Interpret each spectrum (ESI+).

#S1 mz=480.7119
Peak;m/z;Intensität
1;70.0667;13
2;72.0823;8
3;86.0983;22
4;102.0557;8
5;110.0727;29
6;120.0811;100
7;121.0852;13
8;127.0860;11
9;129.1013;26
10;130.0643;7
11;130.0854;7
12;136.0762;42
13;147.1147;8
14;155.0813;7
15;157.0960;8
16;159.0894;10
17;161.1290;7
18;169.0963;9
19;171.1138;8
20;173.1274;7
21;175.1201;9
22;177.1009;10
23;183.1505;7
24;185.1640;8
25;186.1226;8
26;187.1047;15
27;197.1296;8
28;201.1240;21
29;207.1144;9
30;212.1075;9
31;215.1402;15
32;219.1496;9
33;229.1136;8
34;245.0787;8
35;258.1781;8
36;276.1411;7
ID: Low-mass fragments fit 155.0813 C7H11N2O2+, 130.0643 C9H8N+. Formula: undetermined. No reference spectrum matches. Retention 3.3 min.

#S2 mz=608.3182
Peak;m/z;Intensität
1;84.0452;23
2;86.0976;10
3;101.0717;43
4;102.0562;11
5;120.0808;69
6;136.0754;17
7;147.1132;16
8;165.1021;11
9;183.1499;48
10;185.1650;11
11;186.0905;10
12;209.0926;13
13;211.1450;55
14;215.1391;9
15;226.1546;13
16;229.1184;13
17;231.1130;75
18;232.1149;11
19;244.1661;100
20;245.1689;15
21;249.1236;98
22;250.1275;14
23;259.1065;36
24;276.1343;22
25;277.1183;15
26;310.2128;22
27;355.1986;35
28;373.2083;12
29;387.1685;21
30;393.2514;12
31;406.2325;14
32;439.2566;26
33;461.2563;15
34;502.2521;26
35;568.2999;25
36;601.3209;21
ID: Low-mass fragments fit 165.1021 C9H13N2O+. Formula: undetermined. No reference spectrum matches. Retention 3.3 min.

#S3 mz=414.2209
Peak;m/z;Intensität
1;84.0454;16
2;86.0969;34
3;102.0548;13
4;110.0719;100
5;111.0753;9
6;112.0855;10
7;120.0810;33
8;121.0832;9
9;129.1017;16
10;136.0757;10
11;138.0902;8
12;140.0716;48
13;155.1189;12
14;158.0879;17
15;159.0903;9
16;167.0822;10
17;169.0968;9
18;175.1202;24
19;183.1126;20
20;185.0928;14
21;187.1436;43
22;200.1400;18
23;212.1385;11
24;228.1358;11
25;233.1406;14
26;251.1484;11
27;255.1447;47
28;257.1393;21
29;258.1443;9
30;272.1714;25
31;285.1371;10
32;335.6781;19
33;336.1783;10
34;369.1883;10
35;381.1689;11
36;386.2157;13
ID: Low-mass fragments fit 102.0548 C4H8NO2+, 86.0969 C5H12N+. Possible markers: 86.0969 (leucine or isoleucine immonium). Formula: undetermined. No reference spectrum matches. Retention 3.3 min.

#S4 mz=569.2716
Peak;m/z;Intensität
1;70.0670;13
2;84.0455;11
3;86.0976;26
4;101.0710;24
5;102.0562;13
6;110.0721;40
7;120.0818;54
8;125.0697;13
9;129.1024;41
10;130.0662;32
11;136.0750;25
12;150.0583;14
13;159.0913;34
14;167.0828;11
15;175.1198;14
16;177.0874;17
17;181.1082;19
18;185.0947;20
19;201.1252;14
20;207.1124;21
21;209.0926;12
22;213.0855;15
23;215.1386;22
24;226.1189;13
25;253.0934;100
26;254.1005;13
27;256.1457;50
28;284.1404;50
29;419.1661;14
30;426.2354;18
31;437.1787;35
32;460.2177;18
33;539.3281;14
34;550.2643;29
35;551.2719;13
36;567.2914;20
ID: Low-mass fragments fit 159.0913 C10H11N2+, 101.0710 C4H9N2O+. Possible markers: 159.0913 (tryptophan immonium). Formula: undetermined. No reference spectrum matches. Retention 3.3 min.

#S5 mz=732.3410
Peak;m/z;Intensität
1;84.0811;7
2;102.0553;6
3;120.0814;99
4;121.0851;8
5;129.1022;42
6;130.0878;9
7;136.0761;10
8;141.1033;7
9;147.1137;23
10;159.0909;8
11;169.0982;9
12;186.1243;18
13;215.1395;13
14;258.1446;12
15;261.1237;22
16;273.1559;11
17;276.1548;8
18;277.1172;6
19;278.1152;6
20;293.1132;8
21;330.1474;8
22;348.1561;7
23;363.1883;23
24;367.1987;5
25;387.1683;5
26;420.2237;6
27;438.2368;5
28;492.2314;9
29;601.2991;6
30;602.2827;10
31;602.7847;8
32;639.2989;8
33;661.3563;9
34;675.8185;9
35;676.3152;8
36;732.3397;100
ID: Low-mass fragments fit 159.0909 C10H11N2+, 102.0553 C4H8NO2+, 84.0811 C5H10N+. Formula: undetermined. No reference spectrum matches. Retention 3.3 min.

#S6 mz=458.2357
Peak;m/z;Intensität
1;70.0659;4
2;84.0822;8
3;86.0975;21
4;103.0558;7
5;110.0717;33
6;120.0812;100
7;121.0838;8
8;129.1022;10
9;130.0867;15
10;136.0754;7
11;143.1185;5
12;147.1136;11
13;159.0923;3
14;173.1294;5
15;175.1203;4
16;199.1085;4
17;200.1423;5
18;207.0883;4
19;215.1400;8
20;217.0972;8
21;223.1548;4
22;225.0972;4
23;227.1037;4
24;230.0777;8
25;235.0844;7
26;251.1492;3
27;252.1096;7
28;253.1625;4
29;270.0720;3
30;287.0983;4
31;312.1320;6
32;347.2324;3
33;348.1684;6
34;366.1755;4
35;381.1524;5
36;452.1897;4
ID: Low-mass fragments fit 143.1185 C7H15N2O+, 130.0867 C6H12NO2+. Formula: undetermined. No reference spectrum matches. Retention 3.3 min.

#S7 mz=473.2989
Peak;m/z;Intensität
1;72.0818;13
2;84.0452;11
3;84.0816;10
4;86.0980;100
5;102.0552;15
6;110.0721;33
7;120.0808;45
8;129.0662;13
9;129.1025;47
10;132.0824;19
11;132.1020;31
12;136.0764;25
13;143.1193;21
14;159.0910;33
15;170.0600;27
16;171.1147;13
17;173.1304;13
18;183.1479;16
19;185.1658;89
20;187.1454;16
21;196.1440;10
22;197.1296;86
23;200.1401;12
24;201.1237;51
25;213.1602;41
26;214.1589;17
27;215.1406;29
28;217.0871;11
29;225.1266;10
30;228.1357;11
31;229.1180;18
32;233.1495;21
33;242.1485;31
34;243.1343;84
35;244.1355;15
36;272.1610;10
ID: Fragments: 243.1343 C11H19N2O4+, 213.1602 C11H21N2O2+, 201.1237 C9H17N2O3+, 159.0910 C10H11N2+, 132.1020 C6H14NO2+, 110.0721 C5H8N3+. C22H41N4O7+; most likely C22H40N4O7 as [M+H]+. No structure assigned. Retention 3.3 min.

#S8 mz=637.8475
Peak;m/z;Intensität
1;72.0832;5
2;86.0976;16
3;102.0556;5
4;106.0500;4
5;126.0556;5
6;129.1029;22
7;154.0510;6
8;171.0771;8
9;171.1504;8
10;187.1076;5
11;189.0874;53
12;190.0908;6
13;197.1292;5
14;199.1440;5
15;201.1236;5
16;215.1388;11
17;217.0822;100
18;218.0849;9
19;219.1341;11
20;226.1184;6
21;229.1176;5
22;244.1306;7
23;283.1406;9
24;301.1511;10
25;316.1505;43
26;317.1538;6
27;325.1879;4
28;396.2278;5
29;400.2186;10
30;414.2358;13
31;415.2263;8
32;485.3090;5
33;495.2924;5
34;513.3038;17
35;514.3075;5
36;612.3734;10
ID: Low-mass fragments fit 126.0556 C6H8NO2+, 102.0556 C4H8NO2+. Formula: undetermined. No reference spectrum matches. Retention 3.3 min.

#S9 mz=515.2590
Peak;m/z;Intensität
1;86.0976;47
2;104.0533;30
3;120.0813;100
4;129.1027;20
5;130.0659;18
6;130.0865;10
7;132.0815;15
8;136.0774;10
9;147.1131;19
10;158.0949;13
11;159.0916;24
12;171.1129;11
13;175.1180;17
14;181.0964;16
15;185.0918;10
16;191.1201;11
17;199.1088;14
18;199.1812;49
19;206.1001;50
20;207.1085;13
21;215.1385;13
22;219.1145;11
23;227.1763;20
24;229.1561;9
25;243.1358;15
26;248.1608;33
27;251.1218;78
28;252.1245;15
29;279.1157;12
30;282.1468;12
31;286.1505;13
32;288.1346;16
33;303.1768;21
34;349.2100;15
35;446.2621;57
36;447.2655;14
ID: Low-mass fragments fit 171.1129 C8H15N2O2+, 159.0916 C10H11N2+, 130.0865 C6H12NO2+. Possible markers: 159.0916 (tryptophan immonium). Formula: undetermined. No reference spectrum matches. Retention 3.3 min.

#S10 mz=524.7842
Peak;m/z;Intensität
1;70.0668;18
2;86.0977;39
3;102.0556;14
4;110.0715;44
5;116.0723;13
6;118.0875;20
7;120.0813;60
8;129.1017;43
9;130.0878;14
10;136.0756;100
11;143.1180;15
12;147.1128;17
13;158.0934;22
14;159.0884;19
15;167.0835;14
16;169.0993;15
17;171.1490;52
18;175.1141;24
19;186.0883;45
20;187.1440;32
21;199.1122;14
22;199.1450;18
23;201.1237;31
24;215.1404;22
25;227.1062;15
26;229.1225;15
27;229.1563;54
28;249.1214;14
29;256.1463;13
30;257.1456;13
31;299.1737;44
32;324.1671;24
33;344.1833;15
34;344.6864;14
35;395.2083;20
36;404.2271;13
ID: Low-mass fragments fit 171.1490 C9H19N2O+, 143.1180 C7H15N2O+, 102.0556 C4H8NO2+. Formula: undetermined. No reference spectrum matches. Retention 3.3 min.

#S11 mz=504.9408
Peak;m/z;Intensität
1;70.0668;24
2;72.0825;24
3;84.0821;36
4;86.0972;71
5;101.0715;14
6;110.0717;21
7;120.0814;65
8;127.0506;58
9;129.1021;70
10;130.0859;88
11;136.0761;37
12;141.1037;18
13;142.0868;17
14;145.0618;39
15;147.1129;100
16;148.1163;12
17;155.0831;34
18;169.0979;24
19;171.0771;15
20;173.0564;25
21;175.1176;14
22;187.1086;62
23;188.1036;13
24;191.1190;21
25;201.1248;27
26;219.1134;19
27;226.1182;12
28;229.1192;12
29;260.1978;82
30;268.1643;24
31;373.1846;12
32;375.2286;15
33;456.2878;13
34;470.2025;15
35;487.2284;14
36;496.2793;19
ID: Low-mass fragments fit 142.0868 C7H12NO2+, 127.0506 C5H7N2O2+, 101.0715 C4H9N2O+. Formula: undetermined. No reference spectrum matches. Retention 3.4 min.

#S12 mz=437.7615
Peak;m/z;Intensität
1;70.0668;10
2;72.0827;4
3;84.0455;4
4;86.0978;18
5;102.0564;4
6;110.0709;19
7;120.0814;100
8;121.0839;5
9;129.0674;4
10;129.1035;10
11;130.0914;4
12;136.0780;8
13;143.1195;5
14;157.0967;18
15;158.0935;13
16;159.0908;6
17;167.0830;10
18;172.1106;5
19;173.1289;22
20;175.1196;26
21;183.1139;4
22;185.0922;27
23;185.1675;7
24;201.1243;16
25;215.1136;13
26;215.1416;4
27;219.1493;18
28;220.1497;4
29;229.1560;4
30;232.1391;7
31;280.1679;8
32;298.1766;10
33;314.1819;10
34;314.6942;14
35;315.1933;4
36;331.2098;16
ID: Low-mass fragments fit 110.0709 C5H8N3+. Possible markers: 110.0709 (histidine immonium). Formula: undetermined. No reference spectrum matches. Retention 3.4 min.

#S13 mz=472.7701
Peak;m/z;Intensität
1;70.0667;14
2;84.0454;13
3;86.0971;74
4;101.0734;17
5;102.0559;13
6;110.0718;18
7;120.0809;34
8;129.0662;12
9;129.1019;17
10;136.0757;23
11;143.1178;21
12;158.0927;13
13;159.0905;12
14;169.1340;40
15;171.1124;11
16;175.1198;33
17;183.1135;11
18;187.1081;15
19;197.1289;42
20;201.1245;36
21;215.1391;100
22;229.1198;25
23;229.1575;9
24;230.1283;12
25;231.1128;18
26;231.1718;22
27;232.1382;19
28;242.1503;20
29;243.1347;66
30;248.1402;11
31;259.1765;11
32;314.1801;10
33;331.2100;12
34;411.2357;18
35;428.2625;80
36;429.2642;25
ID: Low-mass fragments fit 169.1340 C9H17N2O+, 143.1178 C7H15N2O+, 129.0662 C5H9N2O2+. Formula: undetermined. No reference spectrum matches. Retention 3.4 min.

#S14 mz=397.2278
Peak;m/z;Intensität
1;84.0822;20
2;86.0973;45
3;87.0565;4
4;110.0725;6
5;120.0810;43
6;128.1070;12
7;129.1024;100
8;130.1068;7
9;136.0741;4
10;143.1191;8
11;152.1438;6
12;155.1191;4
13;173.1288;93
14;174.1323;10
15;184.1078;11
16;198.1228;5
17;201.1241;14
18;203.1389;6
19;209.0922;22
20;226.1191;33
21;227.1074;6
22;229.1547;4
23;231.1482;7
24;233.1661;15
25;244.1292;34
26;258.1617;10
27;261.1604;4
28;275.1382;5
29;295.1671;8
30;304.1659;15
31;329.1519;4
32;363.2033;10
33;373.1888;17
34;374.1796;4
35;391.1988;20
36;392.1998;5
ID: Low-mass fragments fit 152.1438 C10H18N+, 128.1070 C7H14NO+. Formula: undetermined. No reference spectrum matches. Retention 3.4 min.

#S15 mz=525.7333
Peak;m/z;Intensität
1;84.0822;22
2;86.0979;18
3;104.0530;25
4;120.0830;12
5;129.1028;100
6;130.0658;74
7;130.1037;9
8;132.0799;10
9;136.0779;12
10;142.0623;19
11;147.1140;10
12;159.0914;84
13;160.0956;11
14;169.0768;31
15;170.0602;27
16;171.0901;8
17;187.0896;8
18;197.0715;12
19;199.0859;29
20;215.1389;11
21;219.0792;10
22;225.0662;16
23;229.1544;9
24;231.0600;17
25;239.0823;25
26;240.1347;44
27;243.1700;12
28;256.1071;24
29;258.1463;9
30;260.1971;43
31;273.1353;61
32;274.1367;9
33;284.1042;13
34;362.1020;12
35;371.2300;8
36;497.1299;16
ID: Low-mass fragments fit 159.0914 C10H11N2+, 130.0658 C9H8N+. Possible markers: 159.0914 (tryptophan immonium), 130.0658 (indole methylene). Formula: undetermined. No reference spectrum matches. Retention 3.4 min.

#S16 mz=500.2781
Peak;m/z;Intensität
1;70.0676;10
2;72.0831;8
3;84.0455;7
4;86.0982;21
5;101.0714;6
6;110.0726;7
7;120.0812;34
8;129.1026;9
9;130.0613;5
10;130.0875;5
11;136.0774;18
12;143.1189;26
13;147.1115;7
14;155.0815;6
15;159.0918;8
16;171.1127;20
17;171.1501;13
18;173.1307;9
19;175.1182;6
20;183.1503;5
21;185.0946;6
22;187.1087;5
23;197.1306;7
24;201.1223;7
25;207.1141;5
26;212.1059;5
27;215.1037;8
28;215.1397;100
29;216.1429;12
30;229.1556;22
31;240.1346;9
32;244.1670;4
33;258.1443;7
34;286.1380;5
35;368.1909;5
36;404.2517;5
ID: Low-mass fragments fit 171.1127 C8H15N2O2+, 159.0918 C10H11N2+, 155.0815 C7H11N2O2+, 101.0714 C4H9N2O+. Formula: undetermined. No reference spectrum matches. Retention 3.4 min.

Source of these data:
Organism: Mus musculus
Acquired on: impact
This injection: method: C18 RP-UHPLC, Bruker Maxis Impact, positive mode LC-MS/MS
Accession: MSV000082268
